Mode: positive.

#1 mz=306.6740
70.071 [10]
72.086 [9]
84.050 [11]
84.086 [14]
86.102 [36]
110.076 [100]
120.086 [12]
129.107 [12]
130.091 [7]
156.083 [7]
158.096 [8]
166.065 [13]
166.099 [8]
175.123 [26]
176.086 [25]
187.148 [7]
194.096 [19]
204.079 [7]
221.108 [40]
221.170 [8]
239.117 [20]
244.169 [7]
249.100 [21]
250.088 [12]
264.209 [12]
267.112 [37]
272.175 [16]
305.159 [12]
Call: No confident match or formula. Retention time: 2.9 min.

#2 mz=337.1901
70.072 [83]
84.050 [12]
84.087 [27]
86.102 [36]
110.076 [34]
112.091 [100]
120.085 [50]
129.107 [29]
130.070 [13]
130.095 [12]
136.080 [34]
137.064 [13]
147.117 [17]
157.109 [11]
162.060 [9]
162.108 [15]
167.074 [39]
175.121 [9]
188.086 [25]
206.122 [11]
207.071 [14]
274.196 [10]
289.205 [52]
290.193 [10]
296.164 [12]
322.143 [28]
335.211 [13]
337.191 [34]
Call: Probably not a sample metabolite as such: calcium adduct ion, CaC18H33OS+. Estimated probability 0.52. Retention time: 3.0 min.

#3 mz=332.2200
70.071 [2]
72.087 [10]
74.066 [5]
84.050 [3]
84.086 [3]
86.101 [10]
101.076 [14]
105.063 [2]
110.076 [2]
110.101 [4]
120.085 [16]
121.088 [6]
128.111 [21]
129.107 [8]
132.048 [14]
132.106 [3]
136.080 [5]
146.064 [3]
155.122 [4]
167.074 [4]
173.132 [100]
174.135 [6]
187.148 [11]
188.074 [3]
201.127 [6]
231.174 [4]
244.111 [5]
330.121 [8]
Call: Tentative composition C15H30N3O5+. A better scan would help confirm this. Retention time: 3.0 min.

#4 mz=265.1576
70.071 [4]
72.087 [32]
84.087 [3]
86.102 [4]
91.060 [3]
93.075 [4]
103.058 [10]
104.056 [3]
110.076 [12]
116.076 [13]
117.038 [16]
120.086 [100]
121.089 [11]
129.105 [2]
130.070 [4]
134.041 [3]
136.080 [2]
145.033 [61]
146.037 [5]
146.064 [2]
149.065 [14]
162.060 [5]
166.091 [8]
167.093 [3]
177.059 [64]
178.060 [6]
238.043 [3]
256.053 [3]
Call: C14H21N2O3+; most likely C14H20N2O3 as [M+H]+. No structure assigned. Some main peaks are unassigned, so the spectrum may be mixed. Retention time: 2.8 min.

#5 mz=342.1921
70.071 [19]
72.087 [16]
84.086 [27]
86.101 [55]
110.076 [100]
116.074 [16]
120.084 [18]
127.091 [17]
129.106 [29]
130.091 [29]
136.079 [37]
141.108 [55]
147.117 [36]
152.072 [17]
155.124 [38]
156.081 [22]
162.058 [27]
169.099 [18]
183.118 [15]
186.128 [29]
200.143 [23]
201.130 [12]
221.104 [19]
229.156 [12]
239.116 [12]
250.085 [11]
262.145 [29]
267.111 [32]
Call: Not annotated. Retention time: 2.9 min.

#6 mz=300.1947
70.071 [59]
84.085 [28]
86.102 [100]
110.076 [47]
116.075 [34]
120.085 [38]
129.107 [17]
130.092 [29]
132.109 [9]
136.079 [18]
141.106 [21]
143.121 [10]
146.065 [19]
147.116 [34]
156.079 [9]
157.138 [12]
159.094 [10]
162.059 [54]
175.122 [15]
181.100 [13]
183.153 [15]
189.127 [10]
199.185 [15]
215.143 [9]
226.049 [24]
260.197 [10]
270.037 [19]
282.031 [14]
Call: Unknown. Retention time: 2.8 min.

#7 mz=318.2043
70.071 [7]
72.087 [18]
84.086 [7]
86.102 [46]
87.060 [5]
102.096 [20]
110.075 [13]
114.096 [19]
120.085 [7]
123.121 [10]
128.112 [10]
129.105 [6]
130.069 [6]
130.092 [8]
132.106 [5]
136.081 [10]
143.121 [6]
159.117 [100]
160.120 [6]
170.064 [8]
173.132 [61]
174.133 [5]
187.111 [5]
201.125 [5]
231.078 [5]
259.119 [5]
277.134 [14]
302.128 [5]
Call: The ion is C14H28N3O5+. A better scan would help confirm this. Retention time: 3.0 min.

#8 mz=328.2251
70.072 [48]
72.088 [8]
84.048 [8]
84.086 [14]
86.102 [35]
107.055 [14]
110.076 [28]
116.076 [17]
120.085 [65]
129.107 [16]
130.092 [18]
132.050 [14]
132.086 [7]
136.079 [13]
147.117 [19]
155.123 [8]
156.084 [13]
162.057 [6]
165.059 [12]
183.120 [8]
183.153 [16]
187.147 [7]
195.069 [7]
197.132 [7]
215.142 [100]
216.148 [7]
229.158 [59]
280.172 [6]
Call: Tentative composition C16H30N3O4+. A better scan would help confirm this. Some main peaks are unassigned, so the spectrum may be mixed. Retention time: 3.0 min.

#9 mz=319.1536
86.102 [8]
110.076 [5]
111.060 [3]
114.096 [3]
120.084 [4]
132.049 [6]
150.060 [5]
151.065 [4]
151.127 [5]
156.080 [3]
159.117 [11]
162.060 [3]
173.132 [8]
187.090 [4]
230.095 [3]
231.080 [26]
232.082 [3]
233.143 [9]
257.106 [3]
259.122 [30]
260.125 [4]
277.132 [100] C13H17N4O3+
278.134 [11]
278.224 [5]
284.117 [16] C14H14N5O2+
302.127 [27] C14H16N5O3+
303.129 [4]
319.151 [12] precursor
Call: Tentative composition C14H19N6O3+. A better scan would help confirm this. Estimated probability 0.70. Retention time: 2.9 min.

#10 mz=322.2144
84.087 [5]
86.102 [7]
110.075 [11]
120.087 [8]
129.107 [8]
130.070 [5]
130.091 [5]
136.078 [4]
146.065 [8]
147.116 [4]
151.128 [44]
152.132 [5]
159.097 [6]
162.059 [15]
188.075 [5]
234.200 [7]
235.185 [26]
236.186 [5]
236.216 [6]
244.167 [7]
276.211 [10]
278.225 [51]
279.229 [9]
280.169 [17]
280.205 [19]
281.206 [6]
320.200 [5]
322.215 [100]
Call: Mass differences fit C2H2O to 280.205, C3H6 to 280.169, CO2 to 278.225, C6H6 to 244.167. Retention time: 2.8 min.

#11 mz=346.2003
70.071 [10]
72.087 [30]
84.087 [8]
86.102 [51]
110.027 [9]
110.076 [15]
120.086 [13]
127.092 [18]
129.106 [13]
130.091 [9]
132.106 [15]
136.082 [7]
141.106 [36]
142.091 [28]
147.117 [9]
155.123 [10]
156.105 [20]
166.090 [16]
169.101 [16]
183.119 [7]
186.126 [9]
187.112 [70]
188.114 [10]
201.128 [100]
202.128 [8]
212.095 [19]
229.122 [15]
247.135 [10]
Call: Tentative composition C15H28N3O6+. A better scan would help confirm this. Some main peaks are unassigned, so the spectrum may be mixed. Retention time: 3.0 min.

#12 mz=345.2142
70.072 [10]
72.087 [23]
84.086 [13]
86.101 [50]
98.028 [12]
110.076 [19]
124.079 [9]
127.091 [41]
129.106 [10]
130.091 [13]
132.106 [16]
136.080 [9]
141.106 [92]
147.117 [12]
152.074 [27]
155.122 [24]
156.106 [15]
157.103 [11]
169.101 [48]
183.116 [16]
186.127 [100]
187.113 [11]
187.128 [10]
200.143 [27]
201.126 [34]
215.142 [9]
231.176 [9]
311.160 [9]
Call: The ion is C15H29N4O5+. A better scan would help confirm this. Some main peaks are unassigned, so the spectrum may be mixed. Retention time: 2.9 min.

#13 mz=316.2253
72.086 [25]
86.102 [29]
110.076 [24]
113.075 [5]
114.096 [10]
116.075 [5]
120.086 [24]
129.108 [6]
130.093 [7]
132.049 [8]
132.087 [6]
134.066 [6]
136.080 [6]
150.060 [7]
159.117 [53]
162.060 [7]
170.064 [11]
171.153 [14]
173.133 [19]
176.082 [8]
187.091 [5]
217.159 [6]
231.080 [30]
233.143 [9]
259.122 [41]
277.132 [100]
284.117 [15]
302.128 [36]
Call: Tentative composition C15H30N3O4+. A better scan would help confirm this. Some main peaks are unassigned, so the spectrum may be mixed. Retention time: 2.9 min.

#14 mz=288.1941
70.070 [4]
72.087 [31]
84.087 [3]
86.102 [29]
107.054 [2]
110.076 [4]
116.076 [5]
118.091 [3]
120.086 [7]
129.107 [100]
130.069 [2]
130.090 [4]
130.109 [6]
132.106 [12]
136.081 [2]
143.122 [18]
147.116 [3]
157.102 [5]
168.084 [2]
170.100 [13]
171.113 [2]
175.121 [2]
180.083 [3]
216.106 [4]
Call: C13H26N3O4+; most likely C13H25N3O4 as [M+H]+. No structure assigned. Some main peaks are unassigned, so the spectrum may be mixed. Retention time: 3.0 min.

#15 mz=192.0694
91.059 [2]
104.054 [2]
118.070 [6] C5H12NS+
128.054 [53] C6H10NS+
129.054 [4]
132.049 [20] C5H10NOS+
146.064 [100] C6H12NOS+
147.068 [6]
Call: [M+H]+ of C7H13NO3S; best candidate, uncertain: N-acetyl-dl-methionine, CSCCC(NC(C)=O)C(=O)O. Likely class: Carboxylic acids and derivatives. Estimated probability 0.52. Retention time: 3.1 min.
Ranked candidates for C7H13NO3S [M+H]+: 52% N-acetyl-dl-methionine, CSCCC(NC(C)=O)C(=O)O; 5% CC(=O)CNC(CCS)C(=O)O; 43% none of these

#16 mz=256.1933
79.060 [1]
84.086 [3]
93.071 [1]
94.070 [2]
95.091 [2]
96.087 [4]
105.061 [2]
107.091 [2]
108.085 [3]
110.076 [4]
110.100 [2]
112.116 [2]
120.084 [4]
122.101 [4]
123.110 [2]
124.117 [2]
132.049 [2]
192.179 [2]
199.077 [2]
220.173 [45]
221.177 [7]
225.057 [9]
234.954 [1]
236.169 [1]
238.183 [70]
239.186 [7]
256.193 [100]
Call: Mass differences fit H2O to 238.183, 2 H2O to 220.173. Retention time: 3.0 min.

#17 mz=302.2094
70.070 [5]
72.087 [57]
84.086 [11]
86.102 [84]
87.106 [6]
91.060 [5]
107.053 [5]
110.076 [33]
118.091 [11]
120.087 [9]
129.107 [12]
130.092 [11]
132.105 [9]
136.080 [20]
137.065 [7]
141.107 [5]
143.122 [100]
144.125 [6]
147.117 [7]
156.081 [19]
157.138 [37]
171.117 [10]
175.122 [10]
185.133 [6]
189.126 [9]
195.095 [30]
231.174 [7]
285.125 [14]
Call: Tentative composition C14H28N3O4+. A better scan would help confirm this. Some main peaks are unassigned, so the spectrum may be mixed. Retention time: 3.0 min.

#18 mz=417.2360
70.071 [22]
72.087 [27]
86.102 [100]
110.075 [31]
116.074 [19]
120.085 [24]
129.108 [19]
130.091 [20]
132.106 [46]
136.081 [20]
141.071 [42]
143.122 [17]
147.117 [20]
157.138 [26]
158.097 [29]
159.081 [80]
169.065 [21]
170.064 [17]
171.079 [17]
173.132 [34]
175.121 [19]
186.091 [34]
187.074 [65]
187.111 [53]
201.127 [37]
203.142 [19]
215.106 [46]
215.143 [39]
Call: Unknown. Retention time: 3.0 min.

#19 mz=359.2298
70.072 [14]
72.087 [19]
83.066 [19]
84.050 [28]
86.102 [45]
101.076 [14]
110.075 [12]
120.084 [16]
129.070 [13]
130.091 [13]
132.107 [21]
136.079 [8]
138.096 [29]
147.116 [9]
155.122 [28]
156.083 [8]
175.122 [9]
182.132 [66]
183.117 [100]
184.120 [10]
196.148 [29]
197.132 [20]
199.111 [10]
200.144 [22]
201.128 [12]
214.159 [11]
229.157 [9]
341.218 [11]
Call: [M+H]+ of C16H30N4O5; a weak lead is Gln-Val-Leu, CC(C)CC(NC(=O)C(NC(=O)C(N)CCC(N)=O)C(C)C)C(=O)O or something close to it. Retention time: 2.9 min.

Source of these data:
Source: Mus musculus
Mass spectrometer: impact
Health: healthy
Latitude and longitude as deposited: 32.84 N, 117.26 W
Extract: 50% methanol
Material: feces
Treatment: uninfected control
Time: day 24 post-infection
Method: LC-MS C18 positive ESI, maXis Impact
Infection phase: post
MassIVE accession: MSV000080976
